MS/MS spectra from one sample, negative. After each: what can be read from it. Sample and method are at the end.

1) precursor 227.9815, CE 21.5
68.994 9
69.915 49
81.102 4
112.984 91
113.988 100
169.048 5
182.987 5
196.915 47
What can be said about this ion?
Likely inorganic or metal-containing ion. Estimated probability 0.80. Retention 34.3 min.

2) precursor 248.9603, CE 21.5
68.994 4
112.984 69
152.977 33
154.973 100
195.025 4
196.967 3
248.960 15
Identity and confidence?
Likely inorganic or metal-containing ion. Estimated probability 0.80. Retention 34.3 min.

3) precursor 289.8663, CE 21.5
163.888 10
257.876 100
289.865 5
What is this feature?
Likely inorganic or metal-containing ion. A better scan would help confirm this. Estimated probability 0.78. Retention 34.3 min.

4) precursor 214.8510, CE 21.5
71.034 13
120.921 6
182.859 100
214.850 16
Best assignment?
Likely inorganic or metal-containing ion. A better scan would help confirm this. Estimated probability 0.78. The spectrum may be mixed. Retention 34.3 min.

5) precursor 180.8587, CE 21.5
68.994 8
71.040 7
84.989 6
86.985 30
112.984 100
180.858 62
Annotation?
Likely inorganic or metal-containing ion. Estimated probability 0.80. The spectrum may be mixed. Retention 34.3 min.

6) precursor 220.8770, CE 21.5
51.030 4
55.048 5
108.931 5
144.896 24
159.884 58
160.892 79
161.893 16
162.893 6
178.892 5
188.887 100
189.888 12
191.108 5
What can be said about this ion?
Likely inorganic or metal-containing ion. Estimated probability 0.80. Retention 34.3 min.

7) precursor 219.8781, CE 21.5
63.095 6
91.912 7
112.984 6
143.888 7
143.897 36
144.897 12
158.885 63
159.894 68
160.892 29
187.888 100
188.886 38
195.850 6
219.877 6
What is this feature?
Likely inorganic or metal-containing ion. Estimated probability 0.80. Retention 34.3 min.

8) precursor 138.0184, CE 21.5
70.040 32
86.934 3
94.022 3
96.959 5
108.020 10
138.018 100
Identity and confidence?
Likely inorganic or metal-containing ion. A better scan would help confirm this. Estimated probability 0.78. Retention 34.3 min.

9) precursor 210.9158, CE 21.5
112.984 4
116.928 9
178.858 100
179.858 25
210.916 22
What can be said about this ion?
Likely inorganic or metal-containing ion. Estimated probability 0.80. The spectrum may be mixed. Retention 34.3 min.

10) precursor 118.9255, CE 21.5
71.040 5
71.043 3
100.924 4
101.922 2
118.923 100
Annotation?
Likely inorganic or metal-containing ion. A better scan would help confirm this. Estimated probability 0.78. Retention 34.3 min.

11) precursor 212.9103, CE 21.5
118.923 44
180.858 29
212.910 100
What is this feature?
Likely inorganic or metal-containing ion. Estimated probability 0.80. Retention 34.3 min.

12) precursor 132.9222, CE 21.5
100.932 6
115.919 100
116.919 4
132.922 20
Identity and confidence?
Likely inorganic or metal-containing ion. A better scan would help confirm this. Estimated probability 0.78. Retention 34.4 min.

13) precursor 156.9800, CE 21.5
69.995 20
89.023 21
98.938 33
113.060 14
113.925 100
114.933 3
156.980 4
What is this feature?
Likely inorganic or metal-containing ion. Estimated probability 0.80. Retention 34.4 min.

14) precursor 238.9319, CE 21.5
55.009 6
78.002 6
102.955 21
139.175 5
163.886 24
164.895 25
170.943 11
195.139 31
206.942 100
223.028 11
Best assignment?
Likely inorganic or metal-containing ion. Estimated probability 0.80. Retention 34.4 min.

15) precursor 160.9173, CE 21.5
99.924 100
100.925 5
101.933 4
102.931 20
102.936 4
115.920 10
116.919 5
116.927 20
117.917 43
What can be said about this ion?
Likely inorganic or metal-containing ion. Estimated probability 0.80. The spectrum may be mixed. Retention 34.4 min.

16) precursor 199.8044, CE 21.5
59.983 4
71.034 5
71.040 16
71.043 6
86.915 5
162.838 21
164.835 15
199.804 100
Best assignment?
Likely inorganic or metal-containing ion. A better scan would help confirm this. Estimated probability 0.78. Retention 34.4 min.

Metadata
Species: Solanum lycopersicum
Acquired on: Thermo Q Exactive Plus Orbitrap
Strain: Moneymaker
Method: C30 reversed phase, negative mode
Treatment: control (no waterlogging)
Material: roots
Extract: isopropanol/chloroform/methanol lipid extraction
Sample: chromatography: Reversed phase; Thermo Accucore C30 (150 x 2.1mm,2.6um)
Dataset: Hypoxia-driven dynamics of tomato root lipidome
